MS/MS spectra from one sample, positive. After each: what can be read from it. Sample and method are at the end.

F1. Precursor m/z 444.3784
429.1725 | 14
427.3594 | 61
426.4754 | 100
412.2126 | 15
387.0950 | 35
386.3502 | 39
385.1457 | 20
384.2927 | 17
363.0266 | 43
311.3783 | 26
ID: Tentative composition C24H50N3O4+. A better scan would help confirm this. Some main peaks are unassigned, so the spectrum may be mixed. It comes off at 9.7 min.

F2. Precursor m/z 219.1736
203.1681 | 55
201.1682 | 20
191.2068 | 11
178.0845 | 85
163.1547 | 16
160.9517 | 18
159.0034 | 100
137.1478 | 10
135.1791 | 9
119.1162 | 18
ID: Tentative composition C15H23O+. A better scan would help confirm this. Some main peaks are unassigned, so the spectrum may be mixed. It comes off at 9.2 min.

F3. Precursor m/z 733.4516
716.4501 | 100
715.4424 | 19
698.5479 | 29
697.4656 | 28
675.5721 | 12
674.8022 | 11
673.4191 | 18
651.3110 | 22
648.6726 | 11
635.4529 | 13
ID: Neutral losses: H2O to 715.4424. Formula candidates: C42H61N4O7+ 0.15. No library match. It comes off at 9.9 min.

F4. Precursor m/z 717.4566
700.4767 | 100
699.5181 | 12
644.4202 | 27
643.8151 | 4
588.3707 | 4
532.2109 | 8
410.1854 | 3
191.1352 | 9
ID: Tentative composition C42H61N4O6+. A better scan would help confirm this. Some main peaks are unassigned, so the spectrum may be mixed. It comes off at 10.5 min.

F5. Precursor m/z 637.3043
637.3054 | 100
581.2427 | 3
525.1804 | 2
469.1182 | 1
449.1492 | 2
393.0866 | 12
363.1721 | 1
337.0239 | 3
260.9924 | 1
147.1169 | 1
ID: Neutral losses: C4H8 to 581.2427. Small ions: 147.1169 C11H15+. No formula scored well. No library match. It comes off at 9.5 min.

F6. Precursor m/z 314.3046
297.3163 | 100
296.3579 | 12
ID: Composition C19H40NO2+; not identified further. Some main peaks are unassigned, so the spectrum may be mixed. It comes off at 9.8 min.

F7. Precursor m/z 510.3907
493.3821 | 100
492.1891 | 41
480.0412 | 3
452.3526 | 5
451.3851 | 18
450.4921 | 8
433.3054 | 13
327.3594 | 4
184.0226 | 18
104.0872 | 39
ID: Tentative composition C26H57NO6P+. Some main peaks are unassigned, so the spectrum may be mixed. It comes off at 10.0 min.

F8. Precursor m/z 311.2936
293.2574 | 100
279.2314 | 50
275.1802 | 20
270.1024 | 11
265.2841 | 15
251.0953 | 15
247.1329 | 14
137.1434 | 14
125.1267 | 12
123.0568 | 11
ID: Tentative composition C20H39O2+. It comes off at 10.9 min.

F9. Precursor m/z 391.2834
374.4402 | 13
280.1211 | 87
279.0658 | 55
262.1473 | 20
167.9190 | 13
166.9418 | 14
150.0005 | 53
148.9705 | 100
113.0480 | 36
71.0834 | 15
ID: Composition C24H39O4+; not identified further. A better scan would help confirm this. Some main peaks are unassigned, so the spectrum may be mixed. It comes off at 10.9 min.

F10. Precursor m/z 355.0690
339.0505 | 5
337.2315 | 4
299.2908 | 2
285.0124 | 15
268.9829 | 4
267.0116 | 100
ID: Likely siloxane background ion. A better scan would help confirm this. It comes off at 10.1 min.

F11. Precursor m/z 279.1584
149.0231 | 100 <C8H5O3+>
109.1007 | 2
95.0850 | 3
ID: Tentatively Dibutyl phthalate, CCCCOC(=O)c1ccccc1C(=O)OCCCC or a related isomer (C16H22O4, [M+H]+). Class: Benzene and substituted derivatives. It comes off at 9.6 min.
Possible structures for C16H22O4 [M+H]+ (probability): Dibutyl phthalate, CCCCOC(=O)c1ccccc1C(=O)OCCCC 0.52; Diisobutyl phthalate, CC(C)COC(=O)c1ccccc1C(=O)OCC(C)C 0.07; MEHP, CCCCC(CC)COC(=O)c1ccccc1C(=O)O 0.05; none of these 0.36

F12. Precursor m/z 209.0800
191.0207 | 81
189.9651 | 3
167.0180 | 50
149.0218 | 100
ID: Tentative composition C11H13O4+. Some main peaks are unassigned, so the spectrum may be mixed. It comes off at 9.3 min.

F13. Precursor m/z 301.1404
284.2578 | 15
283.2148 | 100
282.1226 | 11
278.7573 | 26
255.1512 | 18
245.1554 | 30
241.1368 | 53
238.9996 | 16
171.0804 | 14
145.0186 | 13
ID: Composition C16H22NaO4+; not identified further. Another ion of the same compound would help confirm this. It comes off at 10.1 min.

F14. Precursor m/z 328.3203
328.3208 | 100 <C20H42NO2+ (precursor)>
311.2940 | 96 <C20H39O2+>
310.3101 | 28 <C20H40NO+>
267.2680 | 6 <C18H35O+>
137.1323 | 3
123.1167 | 5 <C9H15+>
111.1166 | 3
109.1008 | 7 <C8H13+>
97.1008 | 6 <C7H13+>
95.0852 | 11 <C7H11+>
ID: Likely NAE 18:0, CCCCCCCCCCCCCCCCCC(=O)NCCO or a close isomer (C20H41NO2, [M+H]+). Class: Organonitrogen compounds. It comes off at 10.8 min.
Possible structures for C20H41NO2 [M+H]+ (probability): NAE 18:0, CCCCCCCCCCCCCCCCCC(=O)NCCO 0.70; none of these 0.30

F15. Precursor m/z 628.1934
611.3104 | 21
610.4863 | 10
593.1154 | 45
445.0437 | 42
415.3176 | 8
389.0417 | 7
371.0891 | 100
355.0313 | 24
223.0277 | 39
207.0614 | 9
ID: Likely siloxane background ion. A better scan would help confirm this. It comes off at 10.0 min.

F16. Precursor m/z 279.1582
149.0231 | 100 <C8H5O3+>
137.1331 | 3
123.1170 | 2
109.1010 | 2
95.0850 | 3
ID: Tentatively Dibutyl phthalate, CCCCOC(=O)c1ccccc1C(=O)OCCCC or a related isomer (C16H22O4, [M+H]+). Class: Benzene and substituted derivatives. It comes off at 9.0 min.
Possible structures for C16H22O4 [M+H]+ (probability): Dibutyl phthalate, CCCCOC(=O)c1ccccc1C(=O)OCCCC 0.52; Diisobutyl phthalate, CC(C)COC(=O)c1ccccc1C(=O)OCC(C)C 0.07; MEHP, CCCCC(CC)COC(=O)c1ccccc1C(=O)O 0.05; none of these 0.36

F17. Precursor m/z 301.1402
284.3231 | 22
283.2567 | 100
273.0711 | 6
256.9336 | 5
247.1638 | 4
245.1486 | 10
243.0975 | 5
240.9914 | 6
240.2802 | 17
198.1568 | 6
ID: Tentative composition C16H22NaO4+. A better scan would help confirm this. It comes off at 9.2 min.

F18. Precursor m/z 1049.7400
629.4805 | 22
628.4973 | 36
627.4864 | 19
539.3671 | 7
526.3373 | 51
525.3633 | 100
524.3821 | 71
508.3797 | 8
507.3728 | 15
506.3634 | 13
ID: Tentative composition C52H109N2O14P2+. What was isolated is the M+2 isotope of that ion. It comes off at 9.1 min.

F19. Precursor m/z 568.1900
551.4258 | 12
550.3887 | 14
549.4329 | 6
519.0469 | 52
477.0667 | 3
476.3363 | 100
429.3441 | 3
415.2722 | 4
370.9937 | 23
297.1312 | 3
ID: Likely siloxane background ion. A better scan would help confirm this. It comes off at 11.1 min.

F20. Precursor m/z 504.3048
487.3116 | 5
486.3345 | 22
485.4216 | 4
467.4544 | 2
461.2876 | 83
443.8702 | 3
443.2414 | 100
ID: Probably LPE 18:0, C23H48NO7P, as [M+Na]+. A better scan would help confirm this. It comes off at 9.4 min.

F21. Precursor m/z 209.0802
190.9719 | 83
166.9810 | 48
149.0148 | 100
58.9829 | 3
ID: Tentative composition C11H13O4+. Some main peaks are unassigned, so the spectrum may be mixed. It comes off at 10.4 min.

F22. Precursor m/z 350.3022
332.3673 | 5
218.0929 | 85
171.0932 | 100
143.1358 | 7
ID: Composition C20H41NNaO2+; not identified further. Another ion of the same compound would help confirm this. It comes off at 10.8 min.

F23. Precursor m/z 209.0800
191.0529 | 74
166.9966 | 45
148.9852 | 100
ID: Tentative composition C11H13O4+. A better scan would help confirm this. Some main peaks are unassigned, so the spectrum may be mixed. It comes off at 10.9 min.

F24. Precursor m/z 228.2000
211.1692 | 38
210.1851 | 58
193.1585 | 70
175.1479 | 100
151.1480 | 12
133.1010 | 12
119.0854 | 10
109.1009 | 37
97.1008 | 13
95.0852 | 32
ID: No formula scored well. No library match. It comes off at 9.7 min.

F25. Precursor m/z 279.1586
149.0232 | 100 <C8H5O3+>
137.1331 | 2
109.1011 | 3
95.0854 | 3
ID: Tentatively Dibutyl phthalate, CCCCOC(=O)c1ccccc1C(=O)OCCCC or a related isomer (C16H22O4, [M+H]+). It comes off at 10.1 min.
Possible structures for C16H22O4 [M+H]+ (probability): Dibutyl phthalate, CCCCOC(=O)c1ccccc1C(=O)OCCCC 0.52; Diisobutyl phthalate, CC(C)COC(=O)c1ccccc1C(=O)OCC(C)C 0.07; MEHP, CCCCC(CC)COC(=O)c1ccccc1C(=O)O 0.05; none of these 0.36

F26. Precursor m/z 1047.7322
525.3739 | 21
524.3708 | 100
507.3634 | 3
506.3602 | 17
341.3050 | 2
258.1100 | 3
185.0767 | 3
184.0732 | 83 <C5H15NO4P+>
104.1067 | 51 <C5H14NO+>
ID: Composition C52H109N2O14P2+; not identified further. Class: Glycerophospholipids. It comes off at 9.0 min.

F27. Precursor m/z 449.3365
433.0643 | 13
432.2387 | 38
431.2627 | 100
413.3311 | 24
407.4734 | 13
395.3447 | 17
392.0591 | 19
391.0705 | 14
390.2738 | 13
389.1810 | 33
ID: Tentative composition C26H45N2O4+. A better scan would help confirm this. Some main peaks are unassigned, so the spectrum may be mixed. It comes off at 11.4 min.

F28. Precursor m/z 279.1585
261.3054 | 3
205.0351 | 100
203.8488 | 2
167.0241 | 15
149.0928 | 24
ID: Composition C16H23O4+; not identified further. A better scan would help confirm this. Some main peaks are unassigned, so the spectrum may be mixed. It comes off at 11.3 min.

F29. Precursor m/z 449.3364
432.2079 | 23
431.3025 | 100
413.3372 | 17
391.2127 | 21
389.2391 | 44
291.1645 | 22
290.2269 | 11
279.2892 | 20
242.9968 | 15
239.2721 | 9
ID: Tentative composition C26H45N2O4+. A better scan would help confirm this. It comes off at 10.6 min.

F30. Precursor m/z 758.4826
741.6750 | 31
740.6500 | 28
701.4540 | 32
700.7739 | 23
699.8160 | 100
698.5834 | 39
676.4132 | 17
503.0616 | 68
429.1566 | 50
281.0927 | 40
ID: Tentative composition C44H64N5O6+. Another ion of the same compound would help confirm this. It comes off at 10.5 min.

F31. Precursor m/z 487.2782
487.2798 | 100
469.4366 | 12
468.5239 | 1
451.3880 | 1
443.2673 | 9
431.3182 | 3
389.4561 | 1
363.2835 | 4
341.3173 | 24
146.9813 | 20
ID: Tentative composition C23H45NaO7P+. A better scan would help confirm this. It comes off at 9.1 min.

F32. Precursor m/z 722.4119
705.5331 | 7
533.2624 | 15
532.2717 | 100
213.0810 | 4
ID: Tentative composition C42H57N3NaO6+. A better scan would help confirm this. It comes off at 10.5 min.

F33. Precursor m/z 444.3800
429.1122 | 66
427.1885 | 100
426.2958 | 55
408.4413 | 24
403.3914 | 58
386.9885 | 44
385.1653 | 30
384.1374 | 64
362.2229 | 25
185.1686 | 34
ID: Likely siloxane background ion. A better scan would help confirm this. It comes off at 10.2 min.

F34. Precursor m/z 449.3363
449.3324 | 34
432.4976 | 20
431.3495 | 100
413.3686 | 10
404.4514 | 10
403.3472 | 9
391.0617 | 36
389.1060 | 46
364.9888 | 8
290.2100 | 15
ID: Tentative composition C26H45N2O4+. A better scan would help confirm this. Some main peaks are unassigned, so the spectrum may be mixed. It comes off at 11.0 min.

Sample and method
Sample origin: Homo sapiens
Instrument: LTQ Velos ETD
Study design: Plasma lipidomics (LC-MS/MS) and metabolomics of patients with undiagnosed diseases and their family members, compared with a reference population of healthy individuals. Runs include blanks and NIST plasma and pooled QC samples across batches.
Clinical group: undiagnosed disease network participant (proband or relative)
Material: blood plasma
Method: LC-MS/MS lipidomics, positive mode
Study: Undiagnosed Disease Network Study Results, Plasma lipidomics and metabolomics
